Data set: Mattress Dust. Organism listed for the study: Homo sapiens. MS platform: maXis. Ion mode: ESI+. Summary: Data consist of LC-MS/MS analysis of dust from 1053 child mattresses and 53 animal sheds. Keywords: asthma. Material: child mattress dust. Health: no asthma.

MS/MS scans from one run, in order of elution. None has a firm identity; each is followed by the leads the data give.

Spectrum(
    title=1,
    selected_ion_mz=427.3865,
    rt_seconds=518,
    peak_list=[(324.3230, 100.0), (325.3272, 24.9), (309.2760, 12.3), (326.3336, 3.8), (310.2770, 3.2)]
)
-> [M+H]+ of C25H50N2O3; a weak lead is carboxymethyl-dimethyl-[3-(octadecanoylamino)propyl]azanium, CCCCCCCCCCCCCCCCCC(=O)NCCC[N+](C)(C)CC(=O)[O-] or something close to it. (p = 0.69).
Ranked candidates for C25H50N2O3 [M+H]+: carboxymethyl-dimethyl-[3-(octadecanoylamino)propyl]azanium, CCCCCCCCCCCCCCCCCC(=O)NCCC[N+](C)(C)CC(=O)[O-] 69%; CC(C)CCCCCCCCCCCCCCC(=O)NCCC[N+](C)(C)CC(=O)[O-] 6%; not listed 25%
Fragment ions: 324.3230 C21H42NO+; 309.2760 C20H37O2+

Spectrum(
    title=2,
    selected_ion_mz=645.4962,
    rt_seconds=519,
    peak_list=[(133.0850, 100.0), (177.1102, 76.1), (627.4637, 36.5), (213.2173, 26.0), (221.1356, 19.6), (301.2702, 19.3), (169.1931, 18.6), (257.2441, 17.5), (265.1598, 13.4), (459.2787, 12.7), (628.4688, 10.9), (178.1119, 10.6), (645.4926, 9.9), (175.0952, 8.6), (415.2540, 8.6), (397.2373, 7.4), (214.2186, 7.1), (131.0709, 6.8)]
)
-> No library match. Ranked ion formulas (unconfirmed): C37H65N4O5+ 0.39; C34H69N4O5S+ 0.19. Fragments with one fitting formula: 169.1931 C12H25+.

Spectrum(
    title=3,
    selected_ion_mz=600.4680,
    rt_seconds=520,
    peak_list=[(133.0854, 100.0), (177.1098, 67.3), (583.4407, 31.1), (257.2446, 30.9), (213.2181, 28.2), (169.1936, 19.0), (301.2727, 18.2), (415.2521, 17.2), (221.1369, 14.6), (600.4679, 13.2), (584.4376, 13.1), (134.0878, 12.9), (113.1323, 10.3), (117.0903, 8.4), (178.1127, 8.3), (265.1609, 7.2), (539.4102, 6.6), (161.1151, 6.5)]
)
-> [M+NH4]+ of C30H62O10; a weak lead is Polidocanol, CCCCCCCCCCCCOCCOCCOCCOCCOCCOCCOCCOCCOCCO or something close to it. Class: Organooxygen compounds. (p = 0.58).
Ranked candidates for C30H62O10 [M+NH4]+: Polidocanol, CCCCCCCCCCCCOCCOCCOCCOCCOCCOCCOCCOCCOCCO 58%; not listed 42%
Fragment ions: 600.4679 C30H66NO10+ (precursor); 584.4376 C29H62NO10+ (CH4 lost); 583.4407 C30H63O10+ (NH3 lost); 539.4102 C28H59O9+ (C2H7NO lost); 415.2521 C18H39O10+; 301.2727 C18H37O3+; 265.1609 C19H21O+; 257.2446 C16H33O2+; 221.1369 C10H21O5+; 169.1936 C12H25+; 133.0854 C6H13O3+; 117.0903 C6H13O2+; 113.1323 C8H17+

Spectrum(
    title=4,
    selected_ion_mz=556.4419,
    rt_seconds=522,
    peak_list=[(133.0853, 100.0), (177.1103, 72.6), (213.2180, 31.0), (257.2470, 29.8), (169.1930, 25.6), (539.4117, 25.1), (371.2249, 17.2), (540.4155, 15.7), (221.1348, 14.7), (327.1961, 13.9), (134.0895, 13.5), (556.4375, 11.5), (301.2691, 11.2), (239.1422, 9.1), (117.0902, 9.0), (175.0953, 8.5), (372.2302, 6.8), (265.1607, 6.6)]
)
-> [M+NH4]+ of C28H58O9; a weak lead is Octaethylene glycol monododecyl ether, CCCCCCCCCCCCOCCOCCOCCOCCOCCOCCOCCOCCO or something close to it. Class: Organooxygen compounds. (p = 0.60).
Ranked candidates for C28H58O9 [M+NH4]+: Octaethylene glycol monododecyl ether, CCCCCCCCCCCCOCCOCCOCCOCCOCCOCCOCCOCCO 60%; not listed 40%
Fragment ions: 556.4375 C28H62NO9+ (precursor); 540.4155 C27H58NO9+ (CH4 lost); 539.4117 C28H59O9+ (NH3 lost); 371.2249 C16H35O9+; 257.2470 C16H33O2+; 239.1422 C17H19O+; 221.1348 C17H17+; 175.0953 C8H15O4+; 169.1930 C12H25+; 133.0853 C6H13O3+; 117.0902 C6H13O2+

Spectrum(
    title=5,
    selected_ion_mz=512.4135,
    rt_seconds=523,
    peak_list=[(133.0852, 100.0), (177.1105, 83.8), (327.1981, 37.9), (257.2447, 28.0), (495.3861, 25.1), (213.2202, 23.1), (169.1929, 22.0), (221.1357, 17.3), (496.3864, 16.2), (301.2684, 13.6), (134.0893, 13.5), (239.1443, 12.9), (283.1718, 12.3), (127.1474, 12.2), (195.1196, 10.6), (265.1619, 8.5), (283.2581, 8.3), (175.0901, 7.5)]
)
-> [M+NH4]+ of C26H54O8; a weak lead is Dodecylheptaglycol, CCCCCCCCCCCCOCCOCCOCCOCCOCCOCCOCCO or something close to it. Class: Organooxygen compounds. (p = 0.64).
Ranked candidates for C26H54O8 [M+NH4]+: Dodecylheptaglycol, CCCCCCCCCCCCOCCOCCOCCOCCOCCOCCOCCO 64%; not listed 36%
Fragment ions: 496.3864 C25H54NO8+ (CH4 lost); 495.3861 C26H55O8+ (NH3 lost); 327.1981 C14H31O8+; 283.1718 C12H27O7+; 265.1619 C12H25O6+; 257.2447 C16H33O2+; 221.1357 C10H21O5+; 213.2202 C14H29O+; 133.0852 C6H13O3+; 127.1474 C9H19+

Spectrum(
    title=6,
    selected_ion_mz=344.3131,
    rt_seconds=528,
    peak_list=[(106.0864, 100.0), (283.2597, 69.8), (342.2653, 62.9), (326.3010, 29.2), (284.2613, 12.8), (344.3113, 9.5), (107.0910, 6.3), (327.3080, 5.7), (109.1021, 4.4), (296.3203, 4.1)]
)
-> [M+H]+ of C20H41NO3; probably N,N-bis(2-hydroxyethyl)hexadecanamide, CCCCCCCCCCCCCCCC(=O)N(CCO)CCO or a near isomer. Class: Fatty Acyls. (p = 0.73).
Ranked candidates for C20H41NO3 [M+H]+: N,N-bis(2-hydroxyethyl)hexadecanamide, CCCCCCCCCCCCCCCC(=O)N(CCO)CCO 73%; not listed 27%
Fragment ions: 283.2597 C18H35O2+ (C2H7NO lost); 109.1021 C8H13+; 106.0864 C4H12NO2+

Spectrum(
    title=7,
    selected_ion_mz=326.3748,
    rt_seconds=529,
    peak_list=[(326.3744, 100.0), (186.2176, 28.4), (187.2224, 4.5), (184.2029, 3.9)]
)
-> Tentative composition C22H48N+. This scan alone may not settle the call.

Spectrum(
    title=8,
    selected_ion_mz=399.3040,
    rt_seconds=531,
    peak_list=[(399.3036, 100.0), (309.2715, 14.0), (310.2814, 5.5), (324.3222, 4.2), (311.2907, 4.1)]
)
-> Tentative composition C21H44NaO5+. This ion alone may not settle the call.
